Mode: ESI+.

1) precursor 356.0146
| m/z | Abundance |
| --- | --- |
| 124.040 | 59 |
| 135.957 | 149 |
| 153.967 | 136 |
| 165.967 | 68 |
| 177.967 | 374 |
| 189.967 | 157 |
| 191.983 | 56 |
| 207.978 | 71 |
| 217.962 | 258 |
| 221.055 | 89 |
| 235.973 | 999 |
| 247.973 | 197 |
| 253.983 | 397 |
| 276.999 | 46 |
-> Likely inorganic or metal-containing ion. RT 0.3 min.

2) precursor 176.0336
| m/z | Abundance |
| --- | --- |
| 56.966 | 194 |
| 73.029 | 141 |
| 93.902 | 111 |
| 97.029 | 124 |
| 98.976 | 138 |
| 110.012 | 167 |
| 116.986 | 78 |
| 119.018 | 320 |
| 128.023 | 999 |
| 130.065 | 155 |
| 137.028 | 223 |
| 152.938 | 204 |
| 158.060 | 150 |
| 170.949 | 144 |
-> Low-mass fragments fit 97.029 C5H5O2+, 73.029 C3H5O2+. RT 0.3 min.

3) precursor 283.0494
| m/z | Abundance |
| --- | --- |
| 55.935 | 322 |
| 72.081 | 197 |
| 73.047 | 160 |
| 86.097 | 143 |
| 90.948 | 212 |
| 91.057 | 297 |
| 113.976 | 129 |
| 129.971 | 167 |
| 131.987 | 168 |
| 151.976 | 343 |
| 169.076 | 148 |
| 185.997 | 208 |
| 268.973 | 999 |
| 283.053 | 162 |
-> Likely inorganic or metal-containing ion. RT 2.8 min.

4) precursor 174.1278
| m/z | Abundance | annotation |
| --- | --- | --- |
| 57.070 | 40 | C4H9+ |
| 89.978 | 29 |  |
| 118.065 | 101 | C8H8N+ |
| 132.081 | 248 | C9H10N+ |
| 144.082 | 33 |  |
| 145.089 | 68 | C10H11N+• |
| 159.104 | 77 | C11H13N+• |
| 164.136 | 27 |  |
| 167.055 | 30 |  |
| 174.128 | 999 | C12H16N+ precursor |
-> Likely 2,2,4-Trimethyl-1,2-dihydroquinoline, CC1=CC(C)(C)Nc2ccccc21 or a close isomer (C12H15N, [M+H]+). RT 0.9 min.
Chance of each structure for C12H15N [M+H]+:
2,2,4-Trimethyl-1,2-dihydroquinoline, CC1=CC(C)(C)Nc2ccccc21: 0.49
other: 0.51

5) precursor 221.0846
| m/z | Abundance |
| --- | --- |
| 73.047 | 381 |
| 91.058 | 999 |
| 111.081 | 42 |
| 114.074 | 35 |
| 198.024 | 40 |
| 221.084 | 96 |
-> Likely metal adduct ion. This scan alone may not settle the call. RT 1.7 min.

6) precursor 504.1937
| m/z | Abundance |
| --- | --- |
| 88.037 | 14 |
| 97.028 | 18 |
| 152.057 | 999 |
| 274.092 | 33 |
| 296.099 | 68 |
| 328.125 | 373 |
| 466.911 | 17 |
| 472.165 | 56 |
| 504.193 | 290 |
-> Ion formula probably C18H34NO15+. This scan alone may not settle the call. RT 0.3 min.

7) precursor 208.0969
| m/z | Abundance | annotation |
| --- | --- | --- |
| 55.055 | 29 |  |
| 108.045 | 38 |  |
| 120.081 | 999 | C8H10N+ phenylalanine immonium |
| 122.060 | 28 |  |
| 124.040 | 42 | C6H6NO2+ |
| 134.097 | 39 |  |
| 142.966 | 25 |  |
| 162.091 | 163 | C10H12NO+ |
| 166.086 | 163 | C9H12NO2+ |
| 180.102 | 61 | C10H14NO2+ |
| 184.969 | 31 |  |
| 190.087 | 29 |  |
| 190.106 | 23 |  |
| 208.097 | 101 | C11H14NO3+ precursor |
-> [M+H]+ of C11H13NO3, probably N-acetylphenylalanine, CC(=O)NC(Cc1ccccc1)C(=O)O. Class: Carboxylic acids and derivatives. RT 2.0 min.
Chance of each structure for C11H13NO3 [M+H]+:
N-acetylphenylalanine, CC(=O)NC(Cc1ccccc1)C(=O)O: 0.88
other: 0.12

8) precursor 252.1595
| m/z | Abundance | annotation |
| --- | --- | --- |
| 144.961 | 135 |  |
| 166.997 | 48 |  |
| 172.888 | 49 |  |
| 206.080 | 65 |  |
| 206.154 | 962 | C13H20NO+ |
| 234.076 | 77 |  |
| 234.149 | 866 | C14H20NO2+ |
| 252.159 | 999 | C14H22NO3+ precursor |
-> Likely formula C14H21NO3 ([M+H]+, ion C14H22NO3+). RT 2.1 min.

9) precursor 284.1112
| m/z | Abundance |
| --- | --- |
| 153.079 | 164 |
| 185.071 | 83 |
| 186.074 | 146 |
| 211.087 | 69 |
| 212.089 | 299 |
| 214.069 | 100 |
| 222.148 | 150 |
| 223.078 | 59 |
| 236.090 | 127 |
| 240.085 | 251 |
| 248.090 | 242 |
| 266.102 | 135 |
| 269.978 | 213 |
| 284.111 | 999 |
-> Composition C16H15N2O3+; not identified further. What was isolated is the M+1 isotope of that ion. RT 1.7 min.

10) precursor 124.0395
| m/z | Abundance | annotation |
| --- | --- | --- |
| 52.026 | 6 |  |
| 64.015 | 7 |  |
| 68.050 | 15 | C4H6N+ |
| 68.058 | 7 |  |
| 80.050 | 49 | C5H6N+ |
| 94.007 | 6 |  |
| 96.045 | 96 | C5H6NO+ |
| 96.081 | 5 |  |
| 109.052 | 20 |  |
| 112.040 | 238 |  |
| 124.039 | 999 | C6H6NO2+ precursor |
-> Likely formula C6H5NO2 ([M+H]+, ion C6H6NO2+). RT 0.3 min.

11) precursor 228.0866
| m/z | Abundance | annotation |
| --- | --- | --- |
| 57.071 | 133 | C4H9+ |
| 69.070 | 157 | C5H9+ |
| 86.097 | 282 |  |
| 96.081 | 224 | C6H10N+ |
| 100.040 | 142 | C4H6NO2+ |
| 114.055 | 455 | C5H8NO2+ |
| 124.076 | 315 | C7H10NO+ |
| 140.071 | 436 | C7H10NO2+ |
| 150.055 | 87 | C8H8NO2+ |
| 154.087 | 176 | C8H12NO2+ |
| 168.066 | 369 | C8H10NO3+ |
| 182.097 | 115 |  |
| 182.117 | 134 |  |
| 186.076 | 999 | C8H12NO4+ |
-> Likely formula C10H13NO5 ([M+H]+, ion C10H14NO5+). Class: Carboxylic acids and derivatives. RT 1.6 min.

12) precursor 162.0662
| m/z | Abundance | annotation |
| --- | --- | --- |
| 55.060 | 33 |  |
| 71.101 | 35 |  |
| 72.045 | 52 |  |
| 73.029 | 87 |  |
| 116.071 | 40 |  |
| 120.056 | 342 | C6H6N3+ |
| 162.066 | 999 | C8H8N3O+ precursor |
-> Likely formula C8H7N3O ([M+H]+, ion C8H8N3O+). RT 0.5 min.
Chance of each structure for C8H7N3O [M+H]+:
4-Acetylimidazo[4,5-c]pyridine, CC(=O)c1nccc2nc[nH]c12: 0.13
other: 0.87

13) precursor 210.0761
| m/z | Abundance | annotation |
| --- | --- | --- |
| 94.923 | 35 |  |
| 116.966 | 70 |  |
| 144.961 | 118 |  |
| 146.060 | 54 | C9H8NO+ |
| 150.054 | 71 | C8H8NO2+ |
| 164.070 | 63 |  |
| 168.066 | 76 | C8H10NO3+ |
| 192.065 | 251 | C10H10NO3+ |
| 210.076 | 999 | C10H12NO4+ precursor |
-> Ion formula probably C10H12NO4+. Another ion of the same compound would help confirm this. RT 2.8 min.

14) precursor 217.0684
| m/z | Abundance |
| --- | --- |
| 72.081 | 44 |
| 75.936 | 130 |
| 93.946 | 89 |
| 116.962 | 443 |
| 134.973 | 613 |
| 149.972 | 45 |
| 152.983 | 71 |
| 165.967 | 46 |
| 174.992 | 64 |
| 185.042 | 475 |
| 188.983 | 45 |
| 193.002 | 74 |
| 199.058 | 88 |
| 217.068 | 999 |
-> Composition C7H14NaO6+; not identified further. This scan alone may not settle the call. RT 0.3 min.

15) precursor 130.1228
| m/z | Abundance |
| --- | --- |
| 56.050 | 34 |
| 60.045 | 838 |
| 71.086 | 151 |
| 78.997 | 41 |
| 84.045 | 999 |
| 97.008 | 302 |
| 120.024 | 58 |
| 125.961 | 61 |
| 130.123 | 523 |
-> Likely formula C7H15NO ([M+H]+, ion C7H16NO+). RT 1.9 min.

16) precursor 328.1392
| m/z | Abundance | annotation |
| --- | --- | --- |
| 69.034 | 62 | C4H5O+ |
| 71.050 | 41 | C4H7O+ |
| 97.029 | 151 | C5H5O2+ |
| 99.044 | 21 |  |
| 109.052 | 30 |  |
| 127.039 | 67 | C6H7O3+ |
| 134.060 | 194 | C8H8NO+ |
| 152.057 | 999 |  |
| 152.071 | 717 | C8H10NO2+ |
| 177.967 | 35 |  |
| 278.103 | 27 |  |
| 296.113 | 130 | C14H18NO6+ |
| 310.129 | 49 | C15H20NO6+ |
| 328.139 | 434 | C15H22NO7+ precursor |
-> Composition C15H22NO7+; not identified further. RT 0.3 min.

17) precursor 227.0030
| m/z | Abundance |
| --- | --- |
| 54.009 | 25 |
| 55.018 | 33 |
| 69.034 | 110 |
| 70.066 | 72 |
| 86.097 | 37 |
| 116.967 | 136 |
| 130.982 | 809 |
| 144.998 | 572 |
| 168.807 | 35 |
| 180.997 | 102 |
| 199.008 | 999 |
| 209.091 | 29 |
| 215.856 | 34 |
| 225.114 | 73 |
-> Precursor loses CO to 199.008, CH2O2 to 180.997. Low-mass fragments fit 69.034 C4H5O+. RT 0.4 min.

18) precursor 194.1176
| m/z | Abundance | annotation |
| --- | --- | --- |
| 110.060 | 102 | C6H8NO+ |
| 120.081 | 69 | C8H10N+ |
| 135.044 | 190 | C8H7O2+ |
| 138.055 | 999 | C7H8NO2+ |
| 148.075 | 122 |  |
| 149.059 | 104 | C9H9O2+ |
| 149.097 | 79 | C10H13O+ |
| 152.106 | 130 | C9H14NO+ |
| 166.086 | 69 | C9H12NO2+ |
| 166.122 | 100 | C10H16NO+ |
| 176.071 | 279 |  |
| 176.105 | 71 |  |
| 177.090 | 157 |  |
| 194.117 | 720 | C11H16NO2+ precursor |
-> Likely formula C11H15NO2 ([M+H]+, ion C11H16NO2+). RT 2.6 min.
Chance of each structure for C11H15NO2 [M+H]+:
Butyl 4-aminobenzoate, CCCCOC(=O)c1ccc(N)cc1: 0.06
Tert-butyl 3-aminobenzoate, CC(C)(C)OC(=O)c1cccc(N)c1: 0.04
other: 0.90

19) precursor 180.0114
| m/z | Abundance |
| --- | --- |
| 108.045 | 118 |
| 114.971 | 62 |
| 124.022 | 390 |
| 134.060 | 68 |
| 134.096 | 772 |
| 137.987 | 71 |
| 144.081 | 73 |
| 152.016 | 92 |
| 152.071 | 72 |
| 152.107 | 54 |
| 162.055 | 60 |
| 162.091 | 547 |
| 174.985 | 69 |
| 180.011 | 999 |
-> Precursor loses CO to 152.016. Low-mass fragments fit 108.045 C6H6NO+. RT 2.4 min.

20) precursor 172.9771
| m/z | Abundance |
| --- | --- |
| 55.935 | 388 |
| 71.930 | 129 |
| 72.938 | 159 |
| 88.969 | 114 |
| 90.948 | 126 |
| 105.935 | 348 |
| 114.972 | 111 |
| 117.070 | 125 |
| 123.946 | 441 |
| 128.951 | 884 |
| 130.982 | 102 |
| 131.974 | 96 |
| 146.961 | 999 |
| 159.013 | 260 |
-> Likely inorganic or metal-containing ion. RT 0.4 min.

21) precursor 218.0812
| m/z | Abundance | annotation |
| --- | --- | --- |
| 61.036 | 44 |  |
| 120.080 | 57 | C8H10N+ |
| 134.992 | 43 |  |
| 147.068 | 282 | C9H9NO+• |
| 148.075 | 65 |  |
| 172.074 | 49 |  |
| 176.070 | 50 |  |
| 179.057 | 290 | C9H9NO3+• |
| 190.085 | 49 |  |
| 194.943 | 176 |  |
| 212.955 | 70 |  |
| 218.081 | 999 | C12H12NO3+ precursor |
-> Composition C12H12NO3+; not identified further. This scan alone may not settle the call. RT 2.4 min.
Chance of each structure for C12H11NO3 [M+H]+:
N-(1,3-benzodioxol-5-yl)pent-4-ynamide, C#CCCC(=O)Nc1ccc2c(c1)OCO2: 0.17
other: 0.83

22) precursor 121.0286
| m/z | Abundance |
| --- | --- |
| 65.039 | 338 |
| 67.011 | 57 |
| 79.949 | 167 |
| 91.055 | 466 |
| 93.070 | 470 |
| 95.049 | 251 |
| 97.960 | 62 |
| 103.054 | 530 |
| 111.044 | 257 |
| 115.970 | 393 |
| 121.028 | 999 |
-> Composition C7H5O2+; not identified further. RT 0.8 min.

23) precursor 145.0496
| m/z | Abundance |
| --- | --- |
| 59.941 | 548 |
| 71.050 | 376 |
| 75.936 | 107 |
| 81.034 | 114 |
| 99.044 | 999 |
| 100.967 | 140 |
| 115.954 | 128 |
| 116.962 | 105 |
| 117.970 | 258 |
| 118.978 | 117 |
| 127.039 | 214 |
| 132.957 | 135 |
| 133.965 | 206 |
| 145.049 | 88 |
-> Composition C6H9O4+; not identified further. May be an in-source fragment. Some main peaks are unassigned, so the spectrum may be mixed. RT 0.2 min.

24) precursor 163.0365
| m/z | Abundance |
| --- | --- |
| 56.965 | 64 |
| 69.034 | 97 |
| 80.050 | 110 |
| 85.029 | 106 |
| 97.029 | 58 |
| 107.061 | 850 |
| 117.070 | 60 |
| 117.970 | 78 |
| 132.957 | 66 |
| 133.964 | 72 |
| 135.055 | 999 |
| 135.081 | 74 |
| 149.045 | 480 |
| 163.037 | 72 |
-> Composition C7H8NaO3+; not identified further. Another ion of the same compound would help confirm this. Some main peaks are unassigned, so the spectrum may be mixed. RT 0.3 min.

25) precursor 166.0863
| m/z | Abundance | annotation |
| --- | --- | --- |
| 56.965 | 80 |  |
| 67.055 | 37 |  |
| 82.066 | 64 | C5H8N+ |
| 85.065 | 46 | C5H9O+ |
| 103.054 | 36 |  |
| 107.049 | 36 |  |
| 108.045 | 35 |  |
| 120.081 | 999 | C8H10N+ |
| 124.076 | 79 | C7H10NO+ |
| 148.075 | 54 | C9H10NO+ |
| 148.112 | 111 |  |
| 152.065 | 63 |  |
| 161.070 | 76 |  |
| 166.086 | 207 | C9H12NO2+ precursor |
-> Likely formula C9H11NO2 ([M+H]+, ion C9H12NO2+). RT 2.0 min.
Chance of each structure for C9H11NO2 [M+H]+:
Phenylalanine, NC(Cc1ccccc1)C(=O)O: 0.13
other: 0.87

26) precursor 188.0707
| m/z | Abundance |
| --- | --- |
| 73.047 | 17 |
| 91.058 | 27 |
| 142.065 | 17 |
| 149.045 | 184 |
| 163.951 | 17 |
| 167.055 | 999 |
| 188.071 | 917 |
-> Likely siloxane background ion. RT 1.2 min.

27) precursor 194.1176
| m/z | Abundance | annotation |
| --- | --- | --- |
| 57.071 | 98 | C4H9+ |
| 67.055 | 183 | C5H7+ |
| 82.066 | 426 | C5H8N+ |
| 85.065 | 272 | C5H9O+ |
| 108.045 | 80 | C6H6NO+ |
| 120.081 | 87 | C8H10N+ |
| 122.060 | 67 | C7H8NO+ |
| 135.044 | 109 | C8H7O2+ |
| 148.075 | 95 | C9H10NO+ |
| 148.112 | 793 | C10H14N+ |
| 149.059 | 122 | C9H9O2+ |
| 166.123 | 904 | C10H16NO+ |
| 176.070 | 999 |  |
| 194.117 | 450 | C11H16NO2+ precursor |
-> Composition C11H16NO2+; not identified further. RT 2.0 min.

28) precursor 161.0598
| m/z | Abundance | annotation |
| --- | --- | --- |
| 55.018 | 15 |  |
| 78.950 | 30 |  |
| 91.055 | 23 |  |
| 95.049 | 17 |  |
| 103.054 | 30 |  |
| 105.034 | 999 | C7H5O+ benzoyl |
| 105.070 | 82 | C8H9+ |
| 114.971 | 51 |  |
| 115.055 | 172 | C9H7+ |
| 117.070 | 82 | C9H9+ |
| 130.065 | 28 |  |
| 133.065 | 731 | C9H9O+ |
| 137.987 | 95 |  |
| 161.060 | 432 | C10H9O2+ precursor |
-> [M+H-H2O]+ of C10H10O3, probably 3-Benzoylpropionic acid, O=C(O)CCC(=O)c1ccccc1. RT 2.7 min.
Chance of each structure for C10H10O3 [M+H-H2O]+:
3-Benzoylpropionic acid, O=C(O)CCC(=O)c1ccccc1: 0.80
other: 0.20

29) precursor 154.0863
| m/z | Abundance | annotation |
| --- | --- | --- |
| 68.050 | 21 |  |
| 70.066 | 31 |  |
| 80.050 | 198 | C5H6N+ |
| 96.081 | 69 | C6H10N+ |
| 98.956 | 19 |  |
| 108.044 | 45 | C6H6NO+ |
| 108.081 | 108 | C7H10N+ |
| 112.076 | 55 | C6H10NO+ |
| 116.966 | 98 |  |
| 118.065 | 27 |  |
| 130.982 | 313 |  |
| 136.039 | 146 |  |
| 136.076 | 999 | C8H10NO+ |
| 154.086 | 297 | C8H12NO2+ precursor |
-> Likely formula C8H11NO2 ([M+H]+, ion C8H12NO2+). RT 1.5 min.

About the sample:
Listed for the study as a whole: Botrytis cinerea, Bacillus subtilis
Mass spectrometer: Q Exactive HF
Method: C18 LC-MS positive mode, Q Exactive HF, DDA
Title: Botrytis-Bacillus - Interaction
